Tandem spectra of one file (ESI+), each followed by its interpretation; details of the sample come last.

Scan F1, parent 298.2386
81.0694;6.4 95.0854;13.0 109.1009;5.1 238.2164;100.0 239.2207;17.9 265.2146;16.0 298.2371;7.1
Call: Fragments with one fitting formula: 109.1009 C8H13+, 95.0854 C7H11+, 81.0694 C6H9+. Formula candidates: C17H32NO3+ (score 0.35, explains 69%). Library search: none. RT = 901 s

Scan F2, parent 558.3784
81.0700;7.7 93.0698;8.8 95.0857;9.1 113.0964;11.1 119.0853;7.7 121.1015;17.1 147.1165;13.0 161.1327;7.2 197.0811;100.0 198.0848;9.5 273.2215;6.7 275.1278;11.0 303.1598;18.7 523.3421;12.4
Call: Ion C33H52NO6+, likely [M+NH4]+ of C33H48O6; structure open. RT = 915 s.
Peak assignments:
81.0700 C6H9+
93.0698 C7H9+
95.0857 C7H11+
113.0964 C7H13O+
119.0853 C9H11+
121.1015 C9H13+
147.1165 C11H15+
161.1327 C12H17+
197.0811 C10H13O4+
273.2215 C19H29O+
275.1278 C16H19O4+
303.1598 C18H23O4+
523.3421 C33H47O5+

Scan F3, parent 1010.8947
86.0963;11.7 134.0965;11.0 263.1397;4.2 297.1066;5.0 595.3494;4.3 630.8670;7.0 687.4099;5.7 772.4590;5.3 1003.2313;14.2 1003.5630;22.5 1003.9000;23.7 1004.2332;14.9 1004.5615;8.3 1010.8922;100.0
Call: Fragments with one fitting formula: 134.0965 C9H12N+, 86.0963 C5H12N+. Commonly read as 86.0963 (leucine or isoleucine immonium), though other structures fit. No confident formula. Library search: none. RT = 898 s

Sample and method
Species: Pseudoalteromonas
Instrument: impact II
Material: bacterial culture from coral isolate
Extract: dried (lyophilized) material
Keywords: microbeMAAST, Burkholderia, Virbrio
